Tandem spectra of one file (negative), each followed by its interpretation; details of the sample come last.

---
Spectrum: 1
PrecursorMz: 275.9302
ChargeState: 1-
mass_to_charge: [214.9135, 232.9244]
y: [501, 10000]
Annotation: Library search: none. Formula candidates: C3H4NO10P2- (score 0.09, explains 79%). Eluted at 1332 s. Collision energy 30.

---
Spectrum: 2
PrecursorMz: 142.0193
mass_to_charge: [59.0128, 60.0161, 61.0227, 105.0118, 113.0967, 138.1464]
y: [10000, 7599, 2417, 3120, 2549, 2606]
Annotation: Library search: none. Formula: undetermined. Eluted at 1185 s. Collision energy 30.

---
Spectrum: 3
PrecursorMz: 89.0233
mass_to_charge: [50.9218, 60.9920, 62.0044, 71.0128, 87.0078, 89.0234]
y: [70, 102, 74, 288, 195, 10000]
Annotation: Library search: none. Formula: undetermined. Precursor loses H2O to 71.0128, C2H4 to 60.9920. Eluted at 872 s. Collision energy 30.

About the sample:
Organism or sample type: Mus musculus
Instrument: Thermo Q Exactive HF-X Orbitrap
Extract: acetonitrile/methanol/water 4/4/2
Treatment: fed (control)
Genotype: wild type
Method: HILIC negative mode
Material: Liver
Run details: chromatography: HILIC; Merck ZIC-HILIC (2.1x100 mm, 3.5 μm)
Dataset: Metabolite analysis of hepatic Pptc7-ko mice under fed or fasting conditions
